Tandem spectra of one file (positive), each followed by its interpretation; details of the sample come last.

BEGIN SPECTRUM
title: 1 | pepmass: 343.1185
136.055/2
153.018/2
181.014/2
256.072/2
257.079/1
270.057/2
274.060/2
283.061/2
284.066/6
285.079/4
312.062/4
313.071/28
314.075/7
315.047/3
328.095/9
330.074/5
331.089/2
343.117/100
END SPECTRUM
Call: [M+H]+ of C19H18O6; probably 6-Demethoxytangeretin, COc1ccc(-c2cc(=O)c3c(OC)cc(OC)c(OC)c3o2)cc1 or a near isomer. Class: Flavonoids. Confidence 0.84. Elutes at 4.9 min.
Fragment ions: 343.117 C19H19O6+ precursor; 313.071 C17H13O6+ (loss of C2H6); 283.061 C16H11O5+ (loss of C3H8O); 257.079 C15H13O4+ (loss of C4H6O2); 181.014 C8H5O5+ (loss of C11H14O); 153.018 C7H5O4+ (loss of C12H14O2)
Ranked candidates for C19H18O6 [M+H]+: 6-Demethoxytangeretin, COc1ccc(-c2cc(=O)c3c(OC)cc(OC)c(OC)c3o2)cc1 (0.23); Scutellarein tetramethyl ether, COc1ccc(-c2cc(=O)c3c(OC)c(OC)c(OC)cc3o2)cc1 (0.11); COc1ccc(-c2coc3c(OC)c(OC)cc(OC)c3c2=O)cc1 (0.04); not listed (0.62)

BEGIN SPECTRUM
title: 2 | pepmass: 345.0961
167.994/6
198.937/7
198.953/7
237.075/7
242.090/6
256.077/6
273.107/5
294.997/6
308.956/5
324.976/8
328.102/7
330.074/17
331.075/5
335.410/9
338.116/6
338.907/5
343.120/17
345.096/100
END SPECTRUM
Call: Composition C18H17O7+; not identified further. This scan alone may not settle the call. Elutes at 5.0 min.

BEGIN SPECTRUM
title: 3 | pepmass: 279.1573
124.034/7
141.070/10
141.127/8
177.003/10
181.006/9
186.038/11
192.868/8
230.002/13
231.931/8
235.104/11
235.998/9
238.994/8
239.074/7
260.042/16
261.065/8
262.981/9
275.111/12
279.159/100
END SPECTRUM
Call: Best ion formula, uncertain: C14H24NaO4+. This ion alone may not settle the call. Elutes at 5.0 min.

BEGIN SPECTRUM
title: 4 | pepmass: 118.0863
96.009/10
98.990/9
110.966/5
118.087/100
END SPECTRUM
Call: Best ion formula, uncertain: C5H12NO2+. Elutes at 5.4 min.

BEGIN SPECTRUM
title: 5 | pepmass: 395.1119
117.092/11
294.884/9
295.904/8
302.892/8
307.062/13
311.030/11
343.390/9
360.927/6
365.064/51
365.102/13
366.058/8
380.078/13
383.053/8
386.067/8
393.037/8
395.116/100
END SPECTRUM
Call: Precursor loses CH2O to 365.102. Formula candidates: C22H19O7+ (35% of fragment height). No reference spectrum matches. Elutes at 5.7 min.

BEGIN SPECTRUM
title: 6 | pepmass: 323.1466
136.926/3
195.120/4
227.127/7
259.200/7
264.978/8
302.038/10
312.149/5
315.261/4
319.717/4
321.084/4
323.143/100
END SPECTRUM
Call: Composition C15H24NaO6+; not identified further. This ion alone may not settle the call. Elutes at 5.8 min.

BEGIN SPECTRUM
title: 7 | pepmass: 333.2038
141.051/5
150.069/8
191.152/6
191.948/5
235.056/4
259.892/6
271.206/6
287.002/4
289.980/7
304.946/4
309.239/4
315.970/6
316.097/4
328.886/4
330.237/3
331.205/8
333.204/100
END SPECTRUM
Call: Best ion formula, uncertain: C20H29O4+. This scan alone may not settle the call. Elutes at 6.0 min.

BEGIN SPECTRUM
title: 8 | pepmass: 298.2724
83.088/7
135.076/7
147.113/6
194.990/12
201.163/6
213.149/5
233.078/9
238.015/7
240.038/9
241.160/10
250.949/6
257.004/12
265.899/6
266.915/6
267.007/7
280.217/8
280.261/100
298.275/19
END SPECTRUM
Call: Best ion formula, uncertain: C18H36NO2+. Confidence 0.74. Elutes at 6.2 min.
Fragment ions: 298.275 C18H36NO2+ precursor; 280.261 C18H34NO+ (loss of H2O)
Ranked candidates for C18H35NO2 [M+H]+: 3-dehydrosphingosine, CCCCCCCCCCCCCC=CC(=O)C(N)CO (0.08); Cassine, CC(=O)CCCCCCCCCCC1CCC(O)C(C)N1 (0.06); not listed (0.86)

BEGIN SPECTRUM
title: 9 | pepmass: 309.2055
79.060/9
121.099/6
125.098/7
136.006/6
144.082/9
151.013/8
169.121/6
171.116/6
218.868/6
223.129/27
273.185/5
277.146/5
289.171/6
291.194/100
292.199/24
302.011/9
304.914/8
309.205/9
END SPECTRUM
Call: C18H29O4+; most likely C18H28O4 as [M+H]+. No structure assigned. This scan alone may not settle the call. Confidence 0.73. Elutes at 6.5 min.
Fragment ions: 309.205 C18H29O4+ precursor; 291.194 C18H27O3+ (loss of H2O); 273.185 C18H25O2+ (loss of 2 H2O); 169.121 C10H17O2+ (loss of C8H12O2)

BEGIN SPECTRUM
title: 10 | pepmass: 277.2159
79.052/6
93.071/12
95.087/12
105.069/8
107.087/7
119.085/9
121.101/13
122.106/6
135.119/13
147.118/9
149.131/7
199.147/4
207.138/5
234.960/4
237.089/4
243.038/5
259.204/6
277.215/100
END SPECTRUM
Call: Composition C18H29O2+; not identified further. Elutes at 6.9 min.

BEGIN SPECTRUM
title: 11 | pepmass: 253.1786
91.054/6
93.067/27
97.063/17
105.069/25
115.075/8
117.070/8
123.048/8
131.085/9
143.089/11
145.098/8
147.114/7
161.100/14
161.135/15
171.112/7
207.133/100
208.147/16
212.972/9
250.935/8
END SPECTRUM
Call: Composition C15H25O3+; not identified further. This scan alone may not settle the call. Some main peaks are unassigned, so the spectrum may be mixed. Elutes at 7.1 min.

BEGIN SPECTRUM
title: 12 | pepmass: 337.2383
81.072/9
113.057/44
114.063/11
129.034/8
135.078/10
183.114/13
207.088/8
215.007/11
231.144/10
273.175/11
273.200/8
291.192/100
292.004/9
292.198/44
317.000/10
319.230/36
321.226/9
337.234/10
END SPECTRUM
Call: Composition C20H33O4+; not identified further. This scan alone may not settle the call. Elutes at 7.2 min.

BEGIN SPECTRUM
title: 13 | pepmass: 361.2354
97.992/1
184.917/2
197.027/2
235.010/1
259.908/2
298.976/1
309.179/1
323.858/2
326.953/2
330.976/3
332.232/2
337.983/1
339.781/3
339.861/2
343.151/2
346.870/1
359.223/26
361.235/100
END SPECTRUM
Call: Best ion formula, uncertain: C20H34NaO4+. This scan alone may not settle the call. Elutes at 7.2 min.

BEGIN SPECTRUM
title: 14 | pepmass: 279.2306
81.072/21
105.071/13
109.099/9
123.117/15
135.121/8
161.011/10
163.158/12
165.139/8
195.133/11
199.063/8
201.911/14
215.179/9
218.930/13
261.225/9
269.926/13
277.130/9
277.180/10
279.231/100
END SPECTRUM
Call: Best ion formula, uncertain: C18H31O2+. This scan alone may not settle the call. Elutes at 7.3 min.

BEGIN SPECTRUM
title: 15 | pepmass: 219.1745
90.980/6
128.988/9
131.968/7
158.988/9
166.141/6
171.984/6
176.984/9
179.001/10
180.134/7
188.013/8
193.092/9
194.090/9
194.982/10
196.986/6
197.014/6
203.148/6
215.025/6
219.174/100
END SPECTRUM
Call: Best ion formula, uncertain: C15H23O+. This scan alone may not settle the call. Elutes at 7.6 min.

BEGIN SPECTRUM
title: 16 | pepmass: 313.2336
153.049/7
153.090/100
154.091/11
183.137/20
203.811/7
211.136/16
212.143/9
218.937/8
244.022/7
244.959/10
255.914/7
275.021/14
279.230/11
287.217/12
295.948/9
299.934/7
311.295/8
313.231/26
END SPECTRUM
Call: Composition C16H34NaO4+; not identified further. This ion alone may not settle the call. Elutes at 7.8 min.

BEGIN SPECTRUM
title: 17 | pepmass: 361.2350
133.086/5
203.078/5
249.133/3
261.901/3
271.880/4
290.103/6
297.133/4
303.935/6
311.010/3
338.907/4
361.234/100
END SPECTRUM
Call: Best ion formula, uncertain: C20H34NaO4+. This scan alone may not settle the call. Elutes at 7.9 min.

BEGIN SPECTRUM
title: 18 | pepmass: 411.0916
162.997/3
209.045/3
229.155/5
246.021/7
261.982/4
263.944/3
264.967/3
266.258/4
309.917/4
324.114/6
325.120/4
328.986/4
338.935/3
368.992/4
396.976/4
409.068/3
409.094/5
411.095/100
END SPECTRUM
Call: Best ion formula, uncertain: C20H15F3N2NaO3+. This ion alone may not settle the call. Elutes at 8.0 min.

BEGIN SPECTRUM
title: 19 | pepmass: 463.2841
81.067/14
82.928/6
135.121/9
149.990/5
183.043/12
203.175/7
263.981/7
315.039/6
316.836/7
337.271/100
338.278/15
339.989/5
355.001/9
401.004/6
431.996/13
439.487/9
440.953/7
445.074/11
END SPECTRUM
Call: C23H44O7P+; most likely C23H43O7P as [M+H]+. No structure assigned. Confidence 0.71. Elutes at 8.0 min.
Fragment ions: 337.271 C21H37O3+ (loss of C2H7O4P); 183.043 C12H7O2+
Ranked candidates for C23H43O7P [M+H]+: CCCCCC=CCC=CCCCCCCCC(=O)OCC(O)COP(=O)(O)OCC (0.49); not listed (0.51)

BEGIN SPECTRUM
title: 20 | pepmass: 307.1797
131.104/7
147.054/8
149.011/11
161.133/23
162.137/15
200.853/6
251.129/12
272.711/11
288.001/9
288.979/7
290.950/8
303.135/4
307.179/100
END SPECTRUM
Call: Best ion formula, uncertain: C20H23N2O+. Elutes at 8.3 min.

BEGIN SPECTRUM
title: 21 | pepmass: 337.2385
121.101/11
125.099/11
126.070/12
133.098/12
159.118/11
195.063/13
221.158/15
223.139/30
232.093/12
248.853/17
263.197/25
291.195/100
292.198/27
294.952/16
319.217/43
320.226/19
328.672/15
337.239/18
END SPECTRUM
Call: Best ion formula, uncertain: C20H33O4+. Some main peaks are unassigned, so the spectrum may be mixed. Elutes at 8.4 min.

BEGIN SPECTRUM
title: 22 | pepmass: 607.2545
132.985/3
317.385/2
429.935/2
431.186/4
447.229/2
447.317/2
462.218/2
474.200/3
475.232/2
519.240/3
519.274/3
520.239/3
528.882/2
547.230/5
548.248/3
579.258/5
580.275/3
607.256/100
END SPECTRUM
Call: Best ion formula, uncertain: C35H35N4O6+. This scan alone may not settle the call. Confidence 0.79. Elutes at 9.0 min.
Fragment ions: 607.256 C35H35N4O6+ precursor; 579.258 C34H35N4O5+ (loss of CO); 548.248 C34H34N3O4+ (loss of CHNO2); 547.230 C33H31N4O4+ (loss of C2H4O2); 519.274 C33H35N4O2+ (loss of C2O4); 519.240 C32H31N4O3+ (loss of C3H4O3); 474.200 C27H28N3O5+ (loss of C8H7NO); 462.218 C30H28N3O2+ (loss of C5H7NO4)

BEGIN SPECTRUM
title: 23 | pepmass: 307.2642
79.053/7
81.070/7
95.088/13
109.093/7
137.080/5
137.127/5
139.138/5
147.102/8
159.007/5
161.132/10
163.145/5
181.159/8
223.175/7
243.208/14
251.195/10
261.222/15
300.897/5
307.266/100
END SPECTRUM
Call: Precursor loses C2H6O to 261.222. No formula scored well. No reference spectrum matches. Elutes at 9.2 min.

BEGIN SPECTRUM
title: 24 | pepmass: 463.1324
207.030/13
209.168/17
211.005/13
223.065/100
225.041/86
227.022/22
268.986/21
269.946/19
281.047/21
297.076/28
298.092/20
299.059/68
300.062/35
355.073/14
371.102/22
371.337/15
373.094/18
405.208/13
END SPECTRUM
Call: Best ion formula, uncertain: C23H22F3N2O3S+. This scan alone may not settle the call. Confidence 0.78. Elutes at 9.2 min.
Fragment ions: 207.030 C5H10F3O3S+

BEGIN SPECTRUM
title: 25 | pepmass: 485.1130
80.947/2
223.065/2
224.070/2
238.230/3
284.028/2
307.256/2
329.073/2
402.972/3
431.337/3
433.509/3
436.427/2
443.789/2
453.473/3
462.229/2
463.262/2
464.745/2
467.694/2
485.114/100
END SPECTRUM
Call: Best ion formula, uncertain: C23H21F3N2NaO3S+. This ion alone may not settle the call. Elutes at 9.3 min.

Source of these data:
Organism or sample type: Citrus sinensis
Mass spectrometer: maXis 4G
Study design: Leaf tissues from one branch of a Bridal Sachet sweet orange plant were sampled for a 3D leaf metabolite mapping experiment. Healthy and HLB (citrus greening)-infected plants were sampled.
Material: leaf
Extract: ethanol (100%)
Project: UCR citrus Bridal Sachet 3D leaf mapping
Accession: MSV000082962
